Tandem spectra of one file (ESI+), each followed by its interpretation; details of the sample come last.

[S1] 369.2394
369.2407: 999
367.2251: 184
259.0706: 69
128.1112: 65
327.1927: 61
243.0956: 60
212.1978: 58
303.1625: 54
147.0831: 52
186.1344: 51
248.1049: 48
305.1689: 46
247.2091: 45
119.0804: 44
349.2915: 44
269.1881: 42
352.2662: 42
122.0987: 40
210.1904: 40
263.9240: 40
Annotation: Ion formula probably C22H34NaO3+. This ion alone may not settle the call. Eluted at 438 s.

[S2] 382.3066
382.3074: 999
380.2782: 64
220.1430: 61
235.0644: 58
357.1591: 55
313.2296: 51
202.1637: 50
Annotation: Ion formula probably C24H41NNaO+. This ion alone may not settle the call. Eluted at 572 s.

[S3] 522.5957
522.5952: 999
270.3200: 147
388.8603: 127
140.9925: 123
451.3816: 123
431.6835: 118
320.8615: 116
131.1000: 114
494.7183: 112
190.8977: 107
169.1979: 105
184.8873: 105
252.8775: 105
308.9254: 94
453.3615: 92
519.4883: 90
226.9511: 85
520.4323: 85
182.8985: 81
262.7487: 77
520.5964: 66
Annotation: Ion formula probably C36H76N+. This scan alone may not settle the call. Some main peaks are unassigned, so the spectrum may be mixed. Eluted at 611 s.

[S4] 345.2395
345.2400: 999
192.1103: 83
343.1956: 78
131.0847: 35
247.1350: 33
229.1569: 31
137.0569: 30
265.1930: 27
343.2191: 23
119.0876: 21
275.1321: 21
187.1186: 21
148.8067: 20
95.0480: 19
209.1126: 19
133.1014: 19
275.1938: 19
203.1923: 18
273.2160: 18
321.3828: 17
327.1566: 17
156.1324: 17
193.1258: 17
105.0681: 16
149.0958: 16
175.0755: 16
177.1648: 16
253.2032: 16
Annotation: Ion formula probably C20H34NaO3+. This ion alone may not settle the call. Eluted at 487 s.

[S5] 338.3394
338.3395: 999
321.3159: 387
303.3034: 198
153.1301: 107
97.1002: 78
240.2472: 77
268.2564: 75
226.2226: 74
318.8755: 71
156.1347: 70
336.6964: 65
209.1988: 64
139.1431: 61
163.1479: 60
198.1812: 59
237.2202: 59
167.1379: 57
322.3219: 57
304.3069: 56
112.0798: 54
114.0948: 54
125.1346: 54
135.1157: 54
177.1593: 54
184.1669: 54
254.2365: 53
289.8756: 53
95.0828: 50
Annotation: Probably FA 22:1 amide, C22H43NO, as [M+H]+. Eluted at 607 s.

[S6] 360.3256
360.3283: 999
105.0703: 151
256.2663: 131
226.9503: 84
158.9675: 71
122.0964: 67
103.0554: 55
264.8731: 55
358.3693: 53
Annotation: [M+H]+ of C24H41NO; a weak lead is C16 0 N-Acyl 2-phenylethylamine, CCCCCCCCCCCCCCCC(=O)NCCc1ccccc1 or something close to it. Confidence 0.50. Eluted at 573 s.
Candidates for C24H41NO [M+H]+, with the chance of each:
- C16 0 N-Acyl 2-phenylethylamine, CCCCCCCCCCCCCCCC(=O)NCCc1ccccc1 (50%)
- N-[(4-methylphenyl)methyl]hexadecanamide, CCCCCCCCCCCCCCCC(=O)NCc1ccc(C)cc1 (7%)
- N-[(1R)-1-phenylethyl]hexadecanamide, CCCCCCCCCCCCCCCC(=O)NC(C)c1ccccc1 (3%)
- none of these (40%)
Peak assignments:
- m/z 103.0554 C8H7+
- m/z 105.0703 C8H9+
- m/z 122.0964 C8H12N+
- m/z 256.2663 C16H34NO+
- m/z 360.3283 C24H42NO+ precursor

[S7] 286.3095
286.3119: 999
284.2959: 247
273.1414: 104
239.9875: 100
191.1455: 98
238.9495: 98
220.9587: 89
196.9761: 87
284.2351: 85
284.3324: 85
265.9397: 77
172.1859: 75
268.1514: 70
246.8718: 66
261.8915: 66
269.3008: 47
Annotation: Composition C18H40NO+; not identified further. This scan alone may not settle the call. Eluted at 605 s.

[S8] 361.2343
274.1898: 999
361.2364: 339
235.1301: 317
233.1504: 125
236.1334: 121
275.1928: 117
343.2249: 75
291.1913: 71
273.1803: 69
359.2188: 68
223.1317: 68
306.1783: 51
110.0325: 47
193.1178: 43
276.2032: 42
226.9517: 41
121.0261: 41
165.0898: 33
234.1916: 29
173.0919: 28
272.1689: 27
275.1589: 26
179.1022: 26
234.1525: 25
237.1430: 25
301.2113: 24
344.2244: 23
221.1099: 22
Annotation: Ion C20H34NaO4+, likely [M+Na]+ of C20H34O4; structure open. Confidence 0.74. Eluted at 439 s.
Peak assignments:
- m/z 121.0261 C5H6NaO2+
- m/z 193.1178 C10H18NaO2+
- m/z 233.1504 C13H22NaO2+
- m/z 273.1803 C16H26NaO2+
- m/z 291.1913 C16H28NaO3+
- m/z 343.2249 C20H32NaO3+
- m/z 361.2364 C20H34NaO4+ precursor

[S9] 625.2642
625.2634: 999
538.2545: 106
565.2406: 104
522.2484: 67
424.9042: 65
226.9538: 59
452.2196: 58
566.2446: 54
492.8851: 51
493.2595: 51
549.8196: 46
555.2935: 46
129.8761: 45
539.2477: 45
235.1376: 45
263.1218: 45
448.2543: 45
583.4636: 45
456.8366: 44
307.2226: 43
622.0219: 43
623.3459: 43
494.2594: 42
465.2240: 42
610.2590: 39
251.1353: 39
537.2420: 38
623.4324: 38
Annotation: Ion formula probably C32H42NaO11+. Confidence 0.52. Eluted at 491 s.
Peak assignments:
- m/z 307.2226 C17H32NaO3+
- m/z 565.2406 C30H38NaO9+
- m/z 625.2634 C32H42NaO11+ precursor

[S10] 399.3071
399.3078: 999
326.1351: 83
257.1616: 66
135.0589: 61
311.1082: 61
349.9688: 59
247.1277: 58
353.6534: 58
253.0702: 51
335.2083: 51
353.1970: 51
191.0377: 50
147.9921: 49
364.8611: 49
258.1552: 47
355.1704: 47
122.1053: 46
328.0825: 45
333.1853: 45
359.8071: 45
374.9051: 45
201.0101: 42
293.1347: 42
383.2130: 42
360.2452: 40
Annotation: Ion formula probably C21H44NaO5+. This ion alone may not settle the call. Eluted at 438 s.

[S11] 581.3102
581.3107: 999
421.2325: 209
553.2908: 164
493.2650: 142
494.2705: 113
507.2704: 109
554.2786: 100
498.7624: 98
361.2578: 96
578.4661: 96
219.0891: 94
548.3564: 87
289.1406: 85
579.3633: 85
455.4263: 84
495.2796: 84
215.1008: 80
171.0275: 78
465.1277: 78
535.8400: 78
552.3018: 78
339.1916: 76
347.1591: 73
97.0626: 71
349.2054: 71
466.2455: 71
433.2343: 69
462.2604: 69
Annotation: Ion formula probably C35H41N4O4+. This scan alone may not settle the call. Confidence 0.74. Eluted at 437 s.
Peak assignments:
- m/z 215.1008 C9H15N2O4+
- m/z 289.1406 C17H21O4+
- m/z 339.1916 C22H27O3+
- m/z 349.2054 C21H25N4O+
- m/z 361.2578 C20H33N4O2+
- m/z 421.2325 C27H33O4+
- m/z 462.2604 C29H36NO4+
- m/z 466.2455 C30H32N3O2+
- m/z 493.2650 C31H33N4O2+
- m/z 494.2705 C33H36NO3+
- m/z 495.2796 C31H35N4O2+
- m/z 507.2704 C32H35N4O2+
- m/z 581.3107 C35H41N4O4+ precursor

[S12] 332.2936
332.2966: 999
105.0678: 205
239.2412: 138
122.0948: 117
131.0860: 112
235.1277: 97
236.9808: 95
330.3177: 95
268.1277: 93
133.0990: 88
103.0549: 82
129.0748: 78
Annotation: Ion formula probably C22H38NO+. This scan alone may not settle the call. Eluted at 514 s.

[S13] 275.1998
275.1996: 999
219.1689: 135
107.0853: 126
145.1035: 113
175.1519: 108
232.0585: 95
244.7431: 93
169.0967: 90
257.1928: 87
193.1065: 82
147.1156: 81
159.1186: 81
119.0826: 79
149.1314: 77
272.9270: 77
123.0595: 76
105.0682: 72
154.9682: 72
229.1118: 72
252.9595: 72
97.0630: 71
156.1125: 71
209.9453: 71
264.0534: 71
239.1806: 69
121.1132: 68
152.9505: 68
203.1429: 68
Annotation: Ion formula probably C18H27O2+. This scan alone may not settle the call. Eluted at 444 s.

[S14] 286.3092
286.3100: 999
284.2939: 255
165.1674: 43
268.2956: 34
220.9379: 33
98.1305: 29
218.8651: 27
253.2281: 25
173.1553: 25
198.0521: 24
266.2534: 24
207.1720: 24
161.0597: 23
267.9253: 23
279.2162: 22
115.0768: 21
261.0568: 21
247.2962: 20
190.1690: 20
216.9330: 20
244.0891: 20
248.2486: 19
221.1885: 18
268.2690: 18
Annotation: Composition C18H40NO+; not identified further. This scan alone may not settle the call. Eluted at 541 s.

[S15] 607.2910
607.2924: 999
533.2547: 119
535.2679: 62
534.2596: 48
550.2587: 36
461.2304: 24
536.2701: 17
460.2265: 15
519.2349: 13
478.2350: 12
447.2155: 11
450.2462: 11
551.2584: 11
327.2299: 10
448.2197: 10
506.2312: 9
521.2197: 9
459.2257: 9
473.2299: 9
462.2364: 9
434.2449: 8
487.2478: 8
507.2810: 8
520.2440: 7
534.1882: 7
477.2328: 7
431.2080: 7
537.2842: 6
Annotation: Ion formula probably C36H39N4O5+. This ion alone may not settle the call. Confidence 0.63. Eluted at 538 s.
Peak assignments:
- m/z 448.2197 C26H30N3O4+
- m/z 450.2462 C31H32NO2+
- m/z 459.2257 C28H31N2O4+
- m/z 506.2312 C33H32NO4+
- m/z 519.2349 C32H31N4O3+
- m/z 533.2547 C33H33N4O3+
- m/z 535.2679 C33H35N4O3+
- m/z 537.2842 C33H37N4O3+
- m/z 550.2587 C35H36NO5+
- m/z 607.2924 C36H39N4O5+ precursor

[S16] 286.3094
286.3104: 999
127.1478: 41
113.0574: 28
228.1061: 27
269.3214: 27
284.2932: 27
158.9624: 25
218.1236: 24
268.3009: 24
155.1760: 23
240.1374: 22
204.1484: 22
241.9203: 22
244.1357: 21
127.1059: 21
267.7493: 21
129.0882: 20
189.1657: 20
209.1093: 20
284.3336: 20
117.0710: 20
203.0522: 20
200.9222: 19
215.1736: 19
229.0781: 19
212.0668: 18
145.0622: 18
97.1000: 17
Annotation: Ion formula probably C18H40NO+. Eluted at 448 s.

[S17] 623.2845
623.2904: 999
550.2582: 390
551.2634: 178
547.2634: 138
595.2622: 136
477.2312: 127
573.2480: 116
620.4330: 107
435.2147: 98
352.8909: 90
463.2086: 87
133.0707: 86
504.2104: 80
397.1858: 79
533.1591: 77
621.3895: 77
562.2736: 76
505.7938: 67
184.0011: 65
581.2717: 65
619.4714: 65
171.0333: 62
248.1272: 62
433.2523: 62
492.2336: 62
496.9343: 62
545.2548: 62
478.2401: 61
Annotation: Ion C36H39N4O6+, likely [M+H]+ of C36H38N4O6; structure open. This scan alone may not settle the call. Confidence 0.82. Eluted at 559 s.
Peak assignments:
- m/z 248.1272 C14H18NO3+
- m/z 397.1858 C21H25N4O4+
- m/z 478.2401 C32H32NO3+
- m/z 545.2548 C34H33N4O3+
- m/z 547.2634 C35H35N2O4+
- m/z 550.2582 C35H36NO5+
- m/z 562.2736 C35H36N3O4+
- m/z 573.2480 C35H33N4O4+
- m/z 581.2717 C34H37N4O5+
- m/z 623.2904 C36H39N4O6+ precursor

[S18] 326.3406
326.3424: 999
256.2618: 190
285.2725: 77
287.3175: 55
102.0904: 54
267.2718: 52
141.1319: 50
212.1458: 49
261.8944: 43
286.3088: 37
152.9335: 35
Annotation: [M+H]+ of C21H43NO; a weak lead is amylamine-C16:0, CCCCCCCCCCCCCCCC(=O)NCCCCC or something close to it. Eluted at 582 s.

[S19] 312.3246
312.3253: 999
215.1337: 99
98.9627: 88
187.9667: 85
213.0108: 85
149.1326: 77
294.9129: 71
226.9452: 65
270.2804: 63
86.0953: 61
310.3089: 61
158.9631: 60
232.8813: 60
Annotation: Ion formula probably C20H42NO+. This scan alone may not settle the call. Eluted at 571 s.

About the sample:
Organism: Cyanobacteria
Mass spectrometer: maXis
Preparation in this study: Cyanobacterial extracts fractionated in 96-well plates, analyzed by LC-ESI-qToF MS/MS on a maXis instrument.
Method: LC-ESI-qToF MS/MS, maXis
Project: Cyanobacteria
